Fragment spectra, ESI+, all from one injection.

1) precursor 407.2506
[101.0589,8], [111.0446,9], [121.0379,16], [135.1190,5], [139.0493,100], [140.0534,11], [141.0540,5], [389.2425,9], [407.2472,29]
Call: Best ion formula, uncertain: C22H35N2O5+. RT 6.1 min.
Peaks:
- 101.0589 = C5H9O2+
- 111.0446 = C6H7O2+
- 121.0379 = C6H5N2O+
- 139.0493 = C6H7N2O2+
- 389.2425 = C22H33N2O4+ (H2O lost)

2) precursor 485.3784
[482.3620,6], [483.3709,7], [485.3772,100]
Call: The ion is C26H54NaO6+. This ion alone may not settle the call. RT 10.4 min.

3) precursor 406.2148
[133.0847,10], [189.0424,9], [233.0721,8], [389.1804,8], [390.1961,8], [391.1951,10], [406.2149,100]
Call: [M+H]+ of C24H27N3O3; best candidate, uncertain: trequinsin, COc1cc2c(cc1OC)-c1cc(=Nc3c(C)cc(C)cc3C)n(C)c(=O)n1CC2. RT 4.3 min.
Chance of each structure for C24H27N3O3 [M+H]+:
- trequinsin, COc1cc2c(cc1OC)-c1cc(=Nc3c(C)cc(C)cc3C)n(C)c(=O)n1CC2: 0.62
- something else: 0.38
Peaks:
- 233.0721 = C15H9N2O+
- 389.1804 = C24H25N2O3+ (NH3 lost)
- 406.2149 = precursor

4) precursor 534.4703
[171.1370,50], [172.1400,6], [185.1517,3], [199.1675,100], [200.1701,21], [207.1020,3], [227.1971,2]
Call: Best ion formula, uncertain: C30H64NO6+. This scan alone may not settle the call. RT 12.2 min.
Peaks:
- 171.1370 = C10H19O2+
- 199.1675 = C12H23O2+

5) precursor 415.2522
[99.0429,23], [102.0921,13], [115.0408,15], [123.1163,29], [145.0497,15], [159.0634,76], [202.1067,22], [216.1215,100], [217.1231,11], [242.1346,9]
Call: Best ion formula, uncertain: C18H39O10+. This ion alone may not settle the call. RT 3.7 min.

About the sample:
Organism listed for the study: Homo sapiens
MS platform: maXis
Material: child mattress dust
Health: no asthma
Title: Mattress Dust
